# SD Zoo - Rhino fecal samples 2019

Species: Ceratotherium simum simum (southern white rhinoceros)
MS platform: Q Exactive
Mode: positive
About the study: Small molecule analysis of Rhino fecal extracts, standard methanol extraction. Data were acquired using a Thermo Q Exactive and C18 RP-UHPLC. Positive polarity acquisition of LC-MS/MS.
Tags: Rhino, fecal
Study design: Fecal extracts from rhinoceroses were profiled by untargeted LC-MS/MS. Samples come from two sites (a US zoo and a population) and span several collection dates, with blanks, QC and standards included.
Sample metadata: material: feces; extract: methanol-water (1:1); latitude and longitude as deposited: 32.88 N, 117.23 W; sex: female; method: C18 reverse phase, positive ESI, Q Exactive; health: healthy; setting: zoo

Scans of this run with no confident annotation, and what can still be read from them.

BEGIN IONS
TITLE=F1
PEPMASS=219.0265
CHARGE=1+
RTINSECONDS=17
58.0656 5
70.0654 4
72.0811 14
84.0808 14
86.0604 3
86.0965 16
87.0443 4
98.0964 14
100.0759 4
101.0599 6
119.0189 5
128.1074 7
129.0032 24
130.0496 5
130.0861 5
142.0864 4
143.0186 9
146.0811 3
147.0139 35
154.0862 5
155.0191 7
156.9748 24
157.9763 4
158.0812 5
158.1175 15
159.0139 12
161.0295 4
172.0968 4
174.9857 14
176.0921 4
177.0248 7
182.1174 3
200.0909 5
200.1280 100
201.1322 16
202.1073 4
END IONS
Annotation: No confident match or formula.

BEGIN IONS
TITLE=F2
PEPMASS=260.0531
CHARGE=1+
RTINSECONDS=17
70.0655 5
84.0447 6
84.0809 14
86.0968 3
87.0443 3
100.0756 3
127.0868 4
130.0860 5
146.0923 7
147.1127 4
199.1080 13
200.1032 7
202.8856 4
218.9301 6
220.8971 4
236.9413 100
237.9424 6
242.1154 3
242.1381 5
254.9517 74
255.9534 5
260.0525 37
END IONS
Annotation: Best ion formula, uncertain: C8H15KNO6+. This ion alone may not settle the call. Much of the strong signal is not assigned to this ion.

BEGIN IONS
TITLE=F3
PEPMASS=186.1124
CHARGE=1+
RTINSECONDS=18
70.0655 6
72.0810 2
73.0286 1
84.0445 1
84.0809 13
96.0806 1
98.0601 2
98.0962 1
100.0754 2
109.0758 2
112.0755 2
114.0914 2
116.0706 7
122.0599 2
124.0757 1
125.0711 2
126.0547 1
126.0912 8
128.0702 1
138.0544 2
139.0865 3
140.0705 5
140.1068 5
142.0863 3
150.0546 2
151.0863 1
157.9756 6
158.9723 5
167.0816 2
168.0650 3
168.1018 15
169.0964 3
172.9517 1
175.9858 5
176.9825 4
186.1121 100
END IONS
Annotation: Ion C9H16NO3+, likely [M+H]+ of C9H15NO3; structure open. Estimated probability 0.79.
Assigned peaks: 70.0655: C4H8N+; 72.0810: C4H10N+; 73.0286: C3H5O2+; 84.0445: C4H6NO+; 84.0809: C5H10N+; 96.0806: C6H10N+ (C3H6O3 lost); 98.0601: C5H8NO+ (C4H8O2 lost); 98.0962: C6H12N+ (C3H4O3 lost); 100.0754: C5H10NO+ (C4H6O2 lost); 112.0755: C6H10NO+ (C3H6O2 lost); 114.0914: C6H12NO+ (C3H4O2 lost); 116.0706: C5H10NO2+ (C4H6O lost); 122.0599: C7H8NO+ (C2H8O2 lost); 124.0757: C7H10NO+ (C2H6O2 lost); 126.0547: C6H8NO2+ (C3H8O lost); 126.0912: C7H12NO+ (C2H4O2 lost); 128.0702: C6H10NO2+ (C3H6O lost); 138.0544: C7H8NO2+ (C2H8O lost); 140.0705: C7H10NO2+ (C2H6O lost); 140.1068: C8H14NO+ (CH2O2 lost); 142.0863: C7H12NO2+ (C2H4O lost); 168.1018: C9H14NO2+ (H2O lost); 186.1121: C9H16NO3+ (precursor)

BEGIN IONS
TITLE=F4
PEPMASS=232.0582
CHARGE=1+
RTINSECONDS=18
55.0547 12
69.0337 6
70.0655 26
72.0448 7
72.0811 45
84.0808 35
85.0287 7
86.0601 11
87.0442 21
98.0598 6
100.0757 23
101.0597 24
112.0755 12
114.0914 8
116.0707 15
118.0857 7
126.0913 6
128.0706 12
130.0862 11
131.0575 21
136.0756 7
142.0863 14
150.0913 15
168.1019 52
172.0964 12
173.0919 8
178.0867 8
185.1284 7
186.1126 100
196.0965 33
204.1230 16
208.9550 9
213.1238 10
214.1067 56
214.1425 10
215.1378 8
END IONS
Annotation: Best ion formula, uncertain: C10H11NNaO4+. This ion alone may not settle the call.

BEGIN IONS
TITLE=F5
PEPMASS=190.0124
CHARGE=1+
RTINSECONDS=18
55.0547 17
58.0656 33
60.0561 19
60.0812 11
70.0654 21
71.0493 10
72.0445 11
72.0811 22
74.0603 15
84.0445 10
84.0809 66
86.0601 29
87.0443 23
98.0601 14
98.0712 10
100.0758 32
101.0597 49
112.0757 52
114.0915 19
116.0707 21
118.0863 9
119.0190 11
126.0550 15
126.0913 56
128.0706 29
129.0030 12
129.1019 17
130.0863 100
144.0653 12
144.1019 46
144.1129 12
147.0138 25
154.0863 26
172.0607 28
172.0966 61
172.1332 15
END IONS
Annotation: No annotation.

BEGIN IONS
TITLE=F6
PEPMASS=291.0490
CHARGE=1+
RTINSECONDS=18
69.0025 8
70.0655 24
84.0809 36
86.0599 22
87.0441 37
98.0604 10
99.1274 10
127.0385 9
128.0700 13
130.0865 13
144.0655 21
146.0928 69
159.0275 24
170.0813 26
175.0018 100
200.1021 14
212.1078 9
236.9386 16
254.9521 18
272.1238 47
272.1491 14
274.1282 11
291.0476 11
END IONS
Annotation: Tentatively Deoxyinosine, O=c1[nH]cnc2c1ncn2C1CC(O)C(CO)O1 (C10H12N4O4, [M+K]+). Estimated probability 0.67.
Ranked candidates for C10H12N4O4 [M+K]+: Deoxyinosine, O=c1[nH]cnc2c1ncn2C1CC(O)C(CO)O1, p=0.67; none of these, p=0.33
Assigned peaks: 70.0655: C4H8N+; 84.0809: C5H10N+; 86.0599: C4H8NO+; 87.0441: C4H7O2+; 98.0604: C5H8NO+; 128.0700: C6H10NO2+; 144.0655: C6H10NO3+; 170.0813: C8H12NO3+; 291.0476: C10H12KN4O4+ (precursor)

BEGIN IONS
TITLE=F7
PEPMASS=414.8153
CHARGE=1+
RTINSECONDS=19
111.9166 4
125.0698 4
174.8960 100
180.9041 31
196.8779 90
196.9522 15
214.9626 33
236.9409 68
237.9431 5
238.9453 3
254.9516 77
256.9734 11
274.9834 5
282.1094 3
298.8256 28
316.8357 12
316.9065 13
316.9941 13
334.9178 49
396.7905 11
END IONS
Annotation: Reads as inorganic or metal-containing ion. Estimated probability 0.65.

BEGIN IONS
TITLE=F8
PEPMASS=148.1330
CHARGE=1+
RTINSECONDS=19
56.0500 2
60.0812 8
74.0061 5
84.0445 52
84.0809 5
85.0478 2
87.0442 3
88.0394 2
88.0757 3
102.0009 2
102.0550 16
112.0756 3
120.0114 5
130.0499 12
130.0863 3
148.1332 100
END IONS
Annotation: Best ion formula, uncertain: C7H18NO2+. This spectrum alone may not be enough to confirm it.

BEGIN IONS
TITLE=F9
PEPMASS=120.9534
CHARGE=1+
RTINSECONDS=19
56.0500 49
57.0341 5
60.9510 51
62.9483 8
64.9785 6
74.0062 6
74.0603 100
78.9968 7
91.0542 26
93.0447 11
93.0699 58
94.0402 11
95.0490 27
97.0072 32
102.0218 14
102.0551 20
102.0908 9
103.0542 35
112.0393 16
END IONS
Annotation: No annotation.

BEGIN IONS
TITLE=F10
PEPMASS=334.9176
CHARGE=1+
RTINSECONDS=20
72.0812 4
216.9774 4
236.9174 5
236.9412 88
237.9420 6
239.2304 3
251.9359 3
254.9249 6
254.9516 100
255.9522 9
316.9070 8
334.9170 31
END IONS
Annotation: Reads as inorganic or metal-containing ion. Estimated probability 0.80.

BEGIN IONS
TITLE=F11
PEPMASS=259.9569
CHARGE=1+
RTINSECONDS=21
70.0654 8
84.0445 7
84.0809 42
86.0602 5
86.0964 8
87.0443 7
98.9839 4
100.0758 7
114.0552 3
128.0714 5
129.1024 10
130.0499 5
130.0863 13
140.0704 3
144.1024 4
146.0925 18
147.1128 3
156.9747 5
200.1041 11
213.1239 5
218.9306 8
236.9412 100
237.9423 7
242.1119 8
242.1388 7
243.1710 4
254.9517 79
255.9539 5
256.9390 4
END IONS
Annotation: Not annotated.

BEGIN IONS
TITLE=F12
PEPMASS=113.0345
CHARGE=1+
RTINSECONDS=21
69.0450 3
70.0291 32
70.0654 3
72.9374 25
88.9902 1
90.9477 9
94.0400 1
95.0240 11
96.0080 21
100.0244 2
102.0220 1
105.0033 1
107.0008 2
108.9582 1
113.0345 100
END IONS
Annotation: [M+H]+ of C4H4N2O2, probably Uracil, O=c1cc[nH]c(=O)[nH]1. Likely class: Diazines. Estimated probability 0.78.
Ranked candidates for C4H4N2O2 [M+H]+: Uracil, O=c1cc[nH]c(=O)[nH]1, p=0.78; none of these, p=0.22
Assigned peaks: 69.0450: C3H5N2+ (CO2 lost); 70.0291: C3H4NO+ (HNCO lost); 95.0240: C4H3N2O+ (H2O lost); 96.0080: C4H2NO2+ (NH3 lost); 113.0345: C4H5N2O2+ (precursor)

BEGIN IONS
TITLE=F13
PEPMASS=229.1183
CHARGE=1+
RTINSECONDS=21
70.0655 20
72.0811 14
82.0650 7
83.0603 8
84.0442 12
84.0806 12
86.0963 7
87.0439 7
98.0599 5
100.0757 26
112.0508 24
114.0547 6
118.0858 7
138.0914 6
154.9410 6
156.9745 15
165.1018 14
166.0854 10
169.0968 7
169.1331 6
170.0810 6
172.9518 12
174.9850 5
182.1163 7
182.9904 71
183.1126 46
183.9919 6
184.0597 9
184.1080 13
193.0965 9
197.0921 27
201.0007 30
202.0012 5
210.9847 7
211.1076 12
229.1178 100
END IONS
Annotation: Ion formula C10H17N2O4+; adduct and structure open. Likely class: Carboxylic acids and derivatives. Estimated probability 1.00.
Assigned peaks: 70.0655: C4H8N+; 72.0811: C4H10N+; 82.0650: C5H8N+; 83.0603: C4H7N2+; 84.0442: C4H6NO+; 84.0806: C5H10N+; 86.0963: C5H12N+; 87.0439: C4H7O2+; 98.0599: C5H8NO+; 100.0757: C5H10NO+; 118.0858: C5H12NO2+; 138.0914: C8H12NO+ (C2H5NO3 lost); 165.1018: C9H13N2O+ (CH2O2 + H2O lost); 166.0854: C9H12NO2+ (CH5NO2 lost); 169.0968: C8H13N2O2+ (C2H4O2 lost); 170.0810: C8H12NO3+ (C2H5NO lost); 183.1126: C9H15N2O2+ (CH2O2 lost); 184.0597: C8H10NO4+ (C2H7N lost); 193.0965: C10H13N2O2+ (2 H2O lost); 197.0921: C9H13N2O3+ (CH4O lost); 211.1076: C10H15N2O3+ (H2O lost); 229.1178: C10H17N2O4+ (precursor)

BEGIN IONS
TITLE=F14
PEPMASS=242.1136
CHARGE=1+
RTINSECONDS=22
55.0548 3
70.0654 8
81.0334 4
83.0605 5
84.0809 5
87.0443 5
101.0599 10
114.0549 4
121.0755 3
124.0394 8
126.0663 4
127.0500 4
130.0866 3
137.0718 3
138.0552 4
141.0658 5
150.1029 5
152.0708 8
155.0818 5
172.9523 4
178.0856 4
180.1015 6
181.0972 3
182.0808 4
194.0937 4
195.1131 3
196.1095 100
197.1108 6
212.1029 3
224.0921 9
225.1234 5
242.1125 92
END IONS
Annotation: Ion C10H16N3O4+, likely [M+H]+ of C10H15N3O4; structure open.

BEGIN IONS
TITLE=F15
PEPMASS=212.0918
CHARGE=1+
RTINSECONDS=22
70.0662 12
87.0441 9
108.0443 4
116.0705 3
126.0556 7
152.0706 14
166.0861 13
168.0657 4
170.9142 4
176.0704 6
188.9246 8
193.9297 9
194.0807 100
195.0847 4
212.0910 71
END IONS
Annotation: Ion C10H14NO4+, likely [M+H]+ of C10H13NO4; structure open. Estimated probability 0.89.
Ranked candidates for C10H13NO4 [M+H]+: 4-[2-formyl-5-(hydroxymethyl)pyrrol-1-yl]butanoic acid, O=Cc1ccc(CO)n1CCCC(=O)O, p=0.31; none of these, p=0.69
Assigned peaks: 87.0441: C4H7O2+; 126.0556: C6H8NO2+ (C4H6O2 lost); 152.0706: C8H10NO2+ (C2H4O2 lost); 166.0861: C9H12NO2+ (CH2O2 lost); 176.0704: C10H10NO2+ (2 H2O lost); 194.0807: C10H12NO3+ (H2O lost); 212.0910: C10H14NO4+ (precursor)

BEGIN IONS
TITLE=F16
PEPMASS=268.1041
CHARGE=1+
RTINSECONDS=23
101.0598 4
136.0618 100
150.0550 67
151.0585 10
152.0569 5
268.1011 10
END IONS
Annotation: [M+H]+ of C10H13N5O4, probably Adenosine, Nc1ncnc2c1ncn2C1OC(CO)C(O)C1O. Likely class: Purine nucleosides. Estimated probability 0.76.
Ranked candidates for C10H13N5O4 [M+H]+: Adenosine, Nc1ncnc2c1ncn2C1OC(CO)C(O)C1O, p=0.76; none of these, p=0.24
Assigned peaks: 136.0618: C5H6N5+ protonated adenine; 150.0550: C8H8NO2+; 268.1011: C10H14N5O4+ (precursor)
